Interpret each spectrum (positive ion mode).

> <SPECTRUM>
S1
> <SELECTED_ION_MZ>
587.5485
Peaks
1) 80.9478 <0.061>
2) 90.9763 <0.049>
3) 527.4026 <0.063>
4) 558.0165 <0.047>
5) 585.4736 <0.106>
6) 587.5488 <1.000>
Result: Likely inorganic or metal-containing ion. A better scan would help confirm this. RT = 670 s

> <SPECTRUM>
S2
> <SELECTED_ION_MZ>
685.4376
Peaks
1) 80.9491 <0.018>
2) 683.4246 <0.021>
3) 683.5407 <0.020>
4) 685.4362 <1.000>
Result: The ion is C42H63NaO4P+. Another ion of the same compound would help confirm this. RT = 678 s

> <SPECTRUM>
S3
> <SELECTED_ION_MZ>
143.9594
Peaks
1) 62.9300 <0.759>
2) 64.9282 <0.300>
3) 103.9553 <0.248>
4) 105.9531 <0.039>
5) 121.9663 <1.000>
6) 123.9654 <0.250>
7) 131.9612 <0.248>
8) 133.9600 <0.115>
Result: Likely inorganic or metal-containing ion. RT = 685 s

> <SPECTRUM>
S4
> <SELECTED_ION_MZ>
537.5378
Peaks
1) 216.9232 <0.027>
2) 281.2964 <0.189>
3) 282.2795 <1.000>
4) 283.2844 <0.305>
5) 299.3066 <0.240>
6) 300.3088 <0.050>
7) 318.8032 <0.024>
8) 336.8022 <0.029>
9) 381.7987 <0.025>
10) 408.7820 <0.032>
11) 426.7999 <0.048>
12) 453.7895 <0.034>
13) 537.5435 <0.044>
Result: [M+H]+ of C34H68N2O2; a weak lead is N-[2-(hexadecanoylamino)ethyl]hexadecanamide, CCCCCCCCCCCCCCCC(=O)NCCNC(=O)CCCCCCCCCCCCCCC or something close to it. A better scan would help confirm this. RT = 691 s.
Peaks: 281.2964: C18H37N2+ | 282.2795: C18H36NO+ | 299.3066: C18H39N2O+
Possible structures for C34H68N2O2 [M+H]+ (probability): 55% N-[2-(hexadecanoylamino)ethyl]hexadecanamide, CCCCCCCCCCCCCCCC(=O)NCCNC(=O)CCCCCCCCCCCCCCC | 45% something else

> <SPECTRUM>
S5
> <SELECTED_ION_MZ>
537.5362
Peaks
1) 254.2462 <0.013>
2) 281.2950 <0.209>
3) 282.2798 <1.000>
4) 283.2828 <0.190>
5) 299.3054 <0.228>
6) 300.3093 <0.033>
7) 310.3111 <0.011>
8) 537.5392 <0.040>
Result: [M+H]+ of C34H68N2O2; a weak lead is N-[2-(hexadecanoylamino)ethyl]hexadecanamide, CCCCCCCCCCCCCCCC(=O)NCCNC(=O)CCCCCCCCCCCCCCC or something close to it. Class: Fatty Acyls. RT = 693 s.
Peaks: 281.2950: C18H37N2+ | 282.2798: C18H36NO+ | 299.3054: C18H39N2O+ | 537.5392: precursor
Possible structures for C34H68N2O2 [M+H]+ (probability): 68% N-[2-(hexadecanoylamino)ethyl]hexadecanamide, CCCCCCCCCCCCCCCC(=O)NCCNC(=O)CCCCCCCCCCCCCCC | 32% something else

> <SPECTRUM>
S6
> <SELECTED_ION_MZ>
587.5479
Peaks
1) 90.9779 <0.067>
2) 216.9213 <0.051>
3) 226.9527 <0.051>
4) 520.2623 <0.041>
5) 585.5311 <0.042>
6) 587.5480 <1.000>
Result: Likely inorganic or metal-containing ion. RT = 702 s

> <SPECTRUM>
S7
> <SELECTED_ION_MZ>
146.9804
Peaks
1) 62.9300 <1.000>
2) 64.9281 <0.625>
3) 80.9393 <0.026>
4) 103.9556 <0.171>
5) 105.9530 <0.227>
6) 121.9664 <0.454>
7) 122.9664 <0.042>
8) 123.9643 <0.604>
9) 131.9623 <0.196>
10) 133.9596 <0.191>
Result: Likely inorganic or metal-containing ion. RT = 711 s

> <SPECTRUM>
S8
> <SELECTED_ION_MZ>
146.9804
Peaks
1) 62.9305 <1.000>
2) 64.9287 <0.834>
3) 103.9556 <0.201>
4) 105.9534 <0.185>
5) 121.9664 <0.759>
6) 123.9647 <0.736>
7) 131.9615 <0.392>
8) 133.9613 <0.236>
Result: Likely inorganic or metal-containing ion. RT = 712 s

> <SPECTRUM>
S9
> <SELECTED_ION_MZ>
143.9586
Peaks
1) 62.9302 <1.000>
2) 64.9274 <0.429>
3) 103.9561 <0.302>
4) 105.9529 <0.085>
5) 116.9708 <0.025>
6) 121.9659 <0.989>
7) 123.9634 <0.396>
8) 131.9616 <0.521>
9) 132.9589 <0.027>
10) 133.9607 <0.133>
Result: Likely inorganic or metal-containing ion. RT = 718 s

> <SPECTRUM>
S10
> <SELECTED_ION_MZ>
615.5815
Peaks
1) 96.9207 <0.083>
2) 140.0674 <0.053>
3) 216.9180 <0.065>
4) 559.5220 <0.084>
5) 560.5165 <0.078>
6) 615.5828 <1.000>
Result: Likely inorganic or metal-containing ion. RT = 719 s

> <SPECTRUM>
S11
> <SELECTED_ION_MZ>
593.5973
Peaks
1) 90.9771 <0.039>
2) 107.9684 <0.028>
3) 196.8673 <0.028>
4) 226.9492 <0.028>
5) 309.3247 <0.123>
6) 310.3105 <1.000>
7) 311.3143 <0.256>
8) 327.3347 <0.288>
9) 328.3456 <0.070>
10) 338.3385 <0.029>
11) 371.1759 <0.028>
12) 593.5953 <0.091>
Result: Best ion formula, uncertain: C38H77N2O2+. The call may need more than this one scan. RT = 723 s.
Peaks: 310.3105: C20H40NO+ | 593.5953: precursor
Possible structures for C38H76N2O2 [M+H]+ (probability): 45% CCCCCCCCCCCCCCCCCC(=O)NCCNC(=O)CCCCCCCCCCCCCCCCC | 3% N-(2-aminoethyl)-N-octadecanoyloctadecanamide, CCCCCCCCCCCCCCCCCC(=O)N(CCN)C(=O)CCCCCCCCCCCCCCCCC | 52% something else

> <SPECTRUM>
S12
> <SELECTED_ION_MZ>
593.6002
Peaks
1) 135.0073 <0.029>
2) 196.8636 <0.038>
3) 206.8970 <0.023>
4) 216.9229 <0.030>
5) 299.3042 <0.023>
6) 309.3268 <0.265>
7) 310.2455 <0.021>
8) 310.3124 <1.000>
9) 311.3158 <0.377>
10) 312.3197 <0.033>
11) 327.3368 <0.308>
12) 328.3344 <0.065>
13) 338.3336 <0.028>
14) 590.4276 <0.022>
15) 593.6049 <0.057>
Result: Best ion formula, uncertain: C38H77N2O2+. The call may need more than this one scan. RT = 724 s

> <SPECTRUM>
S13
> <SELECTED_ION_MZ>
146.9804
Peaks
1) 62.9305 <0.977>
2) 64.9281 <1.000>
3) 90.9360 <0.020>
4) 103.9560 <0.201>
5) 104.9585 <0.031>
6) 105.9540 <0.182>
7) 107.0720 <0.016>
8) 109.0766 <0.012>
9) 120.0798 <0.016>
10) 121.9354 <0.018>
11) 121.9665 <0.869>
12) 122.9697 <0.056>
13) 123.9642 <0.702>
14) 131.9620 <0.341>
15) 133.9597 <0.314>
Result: Likely inorganic or metal-containing ion. RT = 727 s

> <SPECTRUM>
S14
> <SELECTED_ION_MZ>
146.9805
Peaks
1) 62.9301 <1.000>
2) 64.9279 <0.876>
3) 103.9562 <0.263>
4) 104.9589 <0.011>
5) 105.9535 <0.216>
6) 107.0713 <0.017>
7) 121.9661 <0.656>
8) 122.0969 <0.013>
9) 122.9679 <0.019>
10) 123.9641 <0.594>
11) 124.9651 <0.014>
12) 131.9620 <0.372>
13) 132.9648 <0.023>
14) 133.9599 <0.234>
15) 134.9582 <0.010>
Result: Likely inorganic or metal-containing ion. RT = 729 s

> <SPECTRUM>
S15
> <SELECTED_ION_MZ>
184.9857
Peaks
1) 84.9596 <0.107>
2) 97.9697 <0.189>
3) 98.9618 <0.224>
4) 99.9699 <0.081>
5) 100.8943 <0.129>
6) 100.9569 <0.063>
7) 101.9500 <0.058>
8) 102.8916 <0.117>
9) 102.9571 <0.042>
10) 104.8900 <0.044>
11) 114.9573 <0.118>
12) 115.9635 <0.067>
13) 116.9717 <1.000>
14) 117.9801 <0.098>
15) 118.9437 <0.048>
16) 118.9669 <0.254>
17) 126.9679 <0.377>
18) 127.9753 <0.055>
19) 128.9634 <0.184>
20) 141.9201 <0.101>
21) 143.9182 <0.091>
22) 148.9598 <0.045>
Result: Likely inorganic or metal-containing ion. RT = 736 s

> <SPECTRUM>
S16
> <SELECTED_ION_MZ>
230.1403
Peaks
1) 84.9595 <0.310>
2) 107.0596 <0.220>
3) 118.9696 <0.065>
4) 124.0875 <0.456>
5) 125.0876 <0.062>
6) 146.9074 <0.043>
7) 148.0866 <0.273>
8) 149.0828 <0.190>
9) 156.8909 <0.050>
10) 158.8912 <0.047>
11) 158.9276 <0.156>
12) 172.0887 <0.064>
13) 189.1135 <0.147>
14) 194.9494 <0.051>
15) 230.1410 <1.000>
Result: Best ion formula, uncertain: C12H16N5+. A better scan would help confirm this. RT = 738 s.
Peaks: 107.0596: C6H7N2+ | 124.0875: C6H10N3+ | 148.0866: C8H10N3+ | 149.0828: C7H9N4+ | 189.1135: C10H13N4+ | 230.1410: precursor

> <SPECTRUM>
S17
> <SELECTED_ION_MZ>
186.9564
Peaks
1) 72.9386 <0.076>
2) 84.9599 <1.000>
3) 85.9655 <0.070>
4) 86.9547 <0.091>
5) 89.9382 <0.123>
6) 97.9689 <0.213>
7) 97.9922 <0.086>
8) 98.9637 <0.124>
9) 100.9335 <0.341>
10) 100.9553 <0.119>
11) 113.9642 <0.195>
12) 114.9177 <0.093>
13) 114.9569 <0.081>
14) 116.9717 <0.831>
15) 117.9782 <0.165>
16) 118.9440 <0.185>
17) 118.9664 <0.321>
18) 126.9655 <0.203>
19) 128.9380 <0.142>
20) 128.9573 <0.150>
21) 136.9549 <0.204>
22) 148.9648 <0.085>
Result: Likely inorganic or metal-containing ion. RT = 744 s

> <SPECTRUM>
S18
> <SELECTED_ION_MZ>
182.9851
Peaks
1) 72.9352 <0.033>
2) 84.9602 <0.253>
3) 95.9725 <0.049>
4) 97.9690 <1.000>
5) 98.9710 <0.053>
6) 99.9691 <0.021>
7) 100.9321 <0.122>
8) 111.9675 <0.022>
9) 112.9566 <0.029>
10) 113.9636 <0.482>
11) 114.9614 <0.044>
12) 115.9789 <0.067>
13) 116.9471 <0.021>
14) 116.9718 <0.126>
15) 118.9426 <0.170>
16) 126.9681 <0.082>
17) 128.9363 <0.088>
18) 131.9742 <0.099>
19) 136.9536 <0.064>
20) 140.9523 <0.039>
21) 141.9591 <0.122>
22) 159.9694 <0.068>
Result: Likely inorganic or metal-containing ion. RT = 747 s

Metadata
Organism or sample type: Acinonyx jubatus
MS platform: maXis
Preparation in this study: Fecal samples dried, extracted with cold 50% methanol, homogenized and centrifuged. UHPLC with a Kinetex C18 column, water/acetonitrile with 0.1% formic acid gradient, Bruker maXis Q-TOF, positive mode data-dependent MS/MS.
Method: C18 UHPLC, maXis Q-TOF, positive mode
Treatment: beef-only diet
Material: feces
Extract: 50% methanol
Title: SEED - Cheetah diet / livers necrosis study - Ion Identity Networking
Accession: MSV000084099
